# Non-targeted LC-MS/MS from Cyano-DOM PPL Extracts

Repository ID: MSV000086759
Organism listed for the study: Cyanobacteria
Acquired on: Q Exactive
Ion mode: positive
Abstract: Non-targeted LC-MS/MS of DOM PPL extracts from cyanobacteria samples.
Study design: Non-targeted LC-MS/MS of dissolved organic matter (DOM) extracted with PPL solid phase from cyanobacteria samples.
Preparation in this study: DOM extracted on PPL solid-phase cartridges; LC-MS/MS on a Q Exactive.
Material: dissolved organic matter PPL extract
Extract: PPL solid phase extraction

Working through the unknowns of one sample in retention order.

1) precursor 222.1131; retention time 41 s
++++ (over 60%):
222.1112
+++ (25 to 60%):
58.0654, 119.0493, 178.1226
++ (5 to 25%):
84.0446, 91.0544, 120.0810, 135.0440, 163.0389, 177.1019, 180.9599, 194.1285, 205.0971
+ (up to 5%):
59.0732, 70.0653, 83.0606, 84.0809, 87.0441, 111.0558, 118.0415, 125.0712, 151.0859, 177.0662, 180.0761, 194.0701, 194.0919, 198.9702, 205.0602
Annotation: Precursor loses CO2 to 178.1226, C3H9N to 163.0389. Ranked ion formulas (unconfirmed): C12H16NO3+ 0.52. Top candidate: [M+H]+ of C12H15NO3. Assuming C12H16NO3+: peaks explained: 178.1226 C11H16NO+, 163.0389 C9H7O3+, 135.0440 C8H7O2+, 120.0810 C8H10N+, 119.0493 C8H7O+, 91.0544 C7H7+, 87.0441 C4H7O2+, 84.0809 C5H10N+, 84.0446 C4H6NO+, 70.0653 C4H8N+, 58.0654 C3H8N+. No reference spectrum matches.

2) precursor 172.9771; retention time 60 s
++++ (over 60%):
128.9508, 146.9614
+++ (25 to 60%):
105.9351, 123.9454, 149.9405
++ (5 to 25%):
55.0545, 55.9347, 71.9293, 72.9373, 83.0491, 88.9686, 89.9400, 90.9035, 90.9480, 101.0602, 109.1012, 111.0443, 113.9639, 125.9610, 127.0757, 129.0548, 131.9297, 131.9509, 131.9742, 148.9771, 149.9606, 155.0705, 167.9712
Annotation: Reads as inorganic or metal-containing ion.

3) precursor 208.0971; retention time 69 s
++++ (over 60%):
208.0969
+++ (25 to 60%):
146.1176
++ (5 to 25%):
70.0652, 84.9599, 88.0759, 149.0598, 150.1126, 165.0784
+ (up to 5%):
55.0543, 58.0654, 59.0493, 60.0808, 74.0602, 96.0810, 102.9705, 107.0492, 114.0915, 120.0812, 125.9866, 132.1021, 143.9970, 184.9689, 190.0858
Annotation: Ion C11H14NO3+, likely [M+H]+ of C11H13NO3; structure open.

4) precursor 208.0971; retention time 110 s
++++ (over 60%):
208.0968 [C11H14NO3+ precursor]
++ (5 to 25%):
146.1177, 165.0784 [C9H11NO2+•]
+ (up to 5%):
58.0653 [C3H8N+], 59.0494 [C3H7O+], 70.0652 [C4H8N+], 74.0600 [C3H8NO+], 84.9599, 88.0760 [C4H10NO+], 96.0810 [C6H10N+], 101.0601 [C5H9O2+], 102.0634, 103.0645, 114.0917, 120.0809 [C8H10N+], 132.1019, 143.9966, 149.0598 [C9H9O2+], 150.1125, 162.0912 [C10H12NO+], 164.1069 [C10H14NO+], 184.9691, 188.1280, 190.0862 [C11H12NO2+], 190.1337
Annotation: Ion C11H14NO3+, likely [M+H]+ of C11H13NO3; structure open.

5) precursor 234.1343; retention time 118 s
++++ (over 60%):
217.1073 [C10H17O5+]
+++ (25 to 60%):
173.0809 [C8H13O4+], 216.1597
++ (5 to 25%):
89.0600 [C4H9O2+], 101.0601 [C5H9O2+], 111.0444 [C6H7O2+], 154.1227 [C9H16NO+], 155.0703 [C8H11O3+], 172.1326 [C9H18NO2+], 199.0957 [C10H15O4+], 234.1338 [C10H20NO5+ precursor]
+ (up to 5%):
129.0545 [C6H9O3+], 158.1178 [C8H16NO2+], 174.1127 [C8H16NO3+]
Annotation: [M+NH4]+ of C10H16O5; probably Lactone G (AA-DEG), O=C1CCCCC(=O)OCCOCCO1 or a near isomer.
Chance of each structure for C10H16O5 [M+NH4]+: Lactone G (AA-DEG), O=C1CCCCC(=O)OCCOCCO1, p=41%; other, p=59%

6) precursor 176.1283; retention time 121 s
++++ (over 60%):
98.0967 [C6H12N+], 116.1072 [C6H14NO+], 158.1539
+++ (25 to 60%):
101.0601 [C5H9O2+], 176.1286 [C8H18NO3+ precursor]
++ (5 to 25%):
58.0653 [C3H8N+], 59.0493 [C3H7O+], 100.1124 [C6H14N+], 106.9922, 125.0026, 140.1432, 158.0030
+ (up to 5%):
70.0652, 97.0077
Annotation: Ion C8H18NO3+, likely [M+H]+ of C8H17NO3; structure open.

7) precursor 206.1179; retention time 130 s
++++ (over 60%):
206.1179 [C12H16NO2+ precursor]
++ (5 to 25%):
101.0601 [C5H9O2+], 188.1281
+ (up to 5%):
58.0654 [C3H8N+], 59.0493 [C3H7O+], 70.0652 [C4H8N+], 86.0601 [C4H8NO+], 88.0757 [C4H10NO+], 98.0967 [C6H12N+], 116.1073, 120.0811 [C8H10N+], 124.0760 [C7H10NO+], 126.0915 [C7H12NO+], 128.1073, 130.0861 [C6H12NO2+], 130.1227, 144.1019, 156.1384, 160.0750 [C10H10NO+], 162.0914 [C10H12NO+], 163.0993 [C10H13NO+•], 171.0652, 171.1255, 174.1489, 178.0863 [C10H12NO2+], 188.0707, 188.1078 [C12H14NO+], 188.1640
Annotation: Ion C12H16NO2+, likely [M+H]+ of C12H15NO2; structure open.

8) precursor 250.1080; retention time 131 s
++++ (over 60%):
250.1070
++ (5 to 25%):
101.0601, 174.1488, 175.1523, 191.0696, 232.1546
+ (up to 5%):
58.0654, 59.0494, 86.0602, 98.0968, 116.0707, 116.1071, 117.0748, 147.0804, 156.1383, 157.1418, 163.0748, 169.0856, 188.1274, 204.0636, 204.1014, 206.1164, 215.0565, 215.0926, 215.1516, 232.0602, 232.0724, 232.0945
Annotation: Best ion formula, uncertain: C13H16NO4+. A better scan would help confirm this.

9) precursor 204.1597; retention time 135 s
++++ (over 60%):
172.1331 [C9H18NO2+]
+++ (25 to 60%):
98.0967 [C6H12N+]
++ (5 to 25%):
101.0600 [C5H9O2+], 114.0915 [C6H12NO+], 116.1071 [C6H14NO+], 144.1020 [C7H14NO2+], 169.1096, 174.1488 [C9H20NO2+], 186.1123, 204.1588 [C10H22NO3+ precursor]
+ (up to 5%):
59.0494, 70.0652 [C4H8N+], 87.0442 [C4H7O2+], 154.1228 [C9H16NO+]
Annotation: Ion C10H22NO3+, likely [M+H]+ of C10H21NO3; structure open.

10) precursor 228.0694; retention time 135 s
++++ (over 60%):
147.1043 [C10H13N+•], 228.0685 [C10H14NO3S+ precursor]
+++ (25 to 60%):
146.0966 [C10H12N+], 170.1177, 182.0806 [C9H12NO3+], 182.1172, 210.0752
++ (5 to 25%):
58.0653 [C3H8N+], 110.0601 [C6H8NO+], 136.0759 [C8H10NO+], 137.0598 [C8H9O2+], 140.0703 [C7H10NO2+], 150.0909 [C9H12NO+], 154.0861 [C8H12NO2+], 163.9411, 164.0702 [C9H10NO2+], 164.1068 [C10H14NO+], 165.0546 [C9H9O3+], 168.0654 [C8H10NO3+], 168.1015 [C9H14NO2+], 168.1381, 169.0972, 181.9504, 183.0647, 192.0641, 210.1121, 210.1258, 210.1491
Annotation: Ion C10H14NO3S+, likely [M+H]+ of C10H13NO3S; structure open.

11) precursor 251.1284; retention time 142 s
++++ (over 60%):
251.1283 [C14H19O4+ precursor]
+++ (25 to 60%):
101.0601 [C5H9O2+], 123.0806 [C8H11O+]
++ (5 to 25%):
59.0494 [C3H7O+], 233.0923
+ (up to 5%):
98.9845, 117.0912, 122.0728, 152.0705, 161.1076, 175.1526, 189.1025, 193.0855 [C11H13O3+], 205.0486, 205.0975, 205.1211, 206.0480, 207.1124, 233.0551, 233.1178 [C14H17O3+], 234.0747
Annotation: Ion C14H19O4+, likely [M+H]+ of C14H18O4; structure open.

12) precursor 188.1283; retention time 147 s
++++ (over 60%):
188.1279 [C9H18NO3+ precursor]
+++ (25 to 60%):
170.0812
++ (5 to 25%):
98.0968 [C6H12N+], 116.1073 [C6H14NO+], 124.0759 [C7H10NO+], 127.0993, 128.0707 [C6H10NO2+], 142.0864 [C7H12NO2+], 144.1021 [C7H14NO2+], 170.1174 [C9H16NO2+], 171.1254
+ (up to 5%):
59.0494 [C3H7O+], 70.0652 [C4H8N+], 81.0701 [C6H9+], 84.0446 [C4H6NO+], 84.0810 [C5H10N+], 86.0601 [C4H8NO+], 94.0653 [C6H8N+], 96.0811 [C6H10N+], 101.0602 [C5H9O2+], 110.0605 [C6H8NO+], 111.0444 [C6H7O2+], 112.0760 [C6H10NO+], 114.0552 [C5H8NO2+], 114.0916 [C6H12NO+], 125.0598 [C7H9O2+], 126.0914 [C7H12NO+], 152.0707
Annotation: Best ion formula, uncertain: C9H18NO3+.

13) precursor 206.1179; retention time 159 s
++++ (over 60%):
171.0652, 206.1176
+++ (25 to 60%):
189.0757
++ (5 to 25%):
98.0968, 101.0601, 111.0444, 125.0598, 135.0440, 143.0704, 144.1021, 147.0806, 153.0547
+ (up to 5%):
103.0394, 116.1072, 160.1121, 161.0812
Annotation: Best ion formula, uncertain: C12H16NO2+. This spectrum alone may not be enough to confirm it.

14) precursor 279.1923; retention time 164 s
++++ (over 60%):
130.0863 [C6H12NO2+]
++ (5 to 25%):
72.0444 [C3H6NO+], 149.0234
+ (up to 5%):
146.0635, 261.1255, 279.1951 [C12H27N2O5+ precursor]
Annotation: Best ion formula, uncertain: C12H27N2O5+. This ion alone may not settle the call.

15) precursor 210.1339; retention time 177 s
++++ (over 60%):
87.0443 [C4H7O2+]
++ (5 to 25%):
59.0494 [C3H7O+], 60.0527, 89.0600 [C4H9O2+], 103.0758 [C5H11O2+], 104.0790, 150.0909, 164.0692, 164.1063, 192.0646, 192.1010
+ (up to 5%):
90.0633, 136.0755, 151.0754, 165.0905, 182.0798, 193.0491
Annotation: Ion C8H20NO5+, likely [M+NH4]+ of C8H16O5; structure open. A better scan would help confirm this.

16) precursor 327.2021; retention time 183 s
++++ (over 60%):
89.0599 [C4H9O2+]
+++ (25 to 60%):
133.0859 [C6H13O3+]
++ (5 to 25%):
98.9845, 177.1121 [C8H17O4+], 327.2010 [C14H31O8+ precursor]
Annotation: [M+H]+ of C14H30O8; a weak lead is heptaethylene glycol, OCCOCCOCCOCCOCCOCCOCCO or something close to it.
Chance of each structure for C14H30O8 [M+H]+: heptaethylene glycol, OCCOCCOCCOCCOCCOCCOCCO, p=14%; other, p=86%

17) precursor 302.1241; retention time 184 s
++++ (over 60%):
267.0869 [C13H15O6+], 285.0973 [C13H17O7+]
+++ (25 to 60%):
165.0909 [C10H13O2+], 221.0812 [C12H13O4+], 239.0916 [C12H15O5+], 249.0760 [C13H13O5+], 249.1125, 267.1227, 285.1332
++ (5 to 25%):
149.0964 [C10H13O+], 151.0756 [C9H11O2+], 175.0752 [C11H11O2+], 177.0907 [C11H13O2+], 179.0698 [C10H11O3+], 179.1063 [C11H15O2+], 183.1017 [C10H15O3+], 193.0855 [C11H13O3+], 203.0700 [C12H11O3+], 203.1066, 205.0859 [C12H13O3+], 207.0653 [C11H11O4+], 207.1016 [C12H15O3+], 221.1163, 223.0966 [C12H15O4+], 225.0761 [C11H13O5+], 284.1166, 284.1819, 302.1263 [C13H20NO7+ precursor]
Annotation: Best ion formula, uncertain: C13H20NO7+.

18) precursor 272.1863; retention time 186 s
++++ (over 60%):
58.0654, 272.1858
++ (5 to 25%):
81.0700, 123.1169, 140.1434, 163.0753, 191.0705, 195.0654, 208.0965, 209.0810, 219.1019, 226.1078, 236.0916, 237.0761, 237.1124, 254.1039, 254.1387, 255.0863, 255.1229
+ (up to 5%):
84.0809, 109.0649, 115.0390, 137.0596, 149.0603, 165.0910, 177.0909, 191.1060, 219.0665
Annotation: [M+H]+ of C14H25NO4; a weak lead is CC1(C)CC(OC(=O)CCCC(=O)O)CC(C)(C)N1 or something close to it.

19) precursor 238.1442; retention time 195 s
++++ (over 60%):
238.1438 [C13H20NO3+ precursor]
+++ (25 to 60%):
220.1333 [C13H18NO2+]
++ (5 to 25%):
192.1012 [C11H14NO2+], 202.1223 [C13H16NO+], 220.0983
+ (up to 5%):
105.0699, 122.0602 [C7H8NO+], 133.1012 [C10H13+], 135.0802 [C9H11O+], 136.0753 [C8H10NO+], 137.0959 [C9H13O+], 148.0757 [C9H10NO+], 150.0911 [C9H12NO+], 151.0751, 161.0959 [C11H13O+], 164.1064 [C10H14NO+], 166.1223 [C10H16NO+], 174.0911, 174.1275 [C12H16N+], 176.1067, 178.0848, 179.0694, 192.0659, 192.1378 [C12H18NO+], 193.0845, 197.0805, 210.1116 [C11H16NO3+], 220.0616
Annotation: Ion C13H20NO3+, likely [M+H]+ of C13H19NO3; structure open.
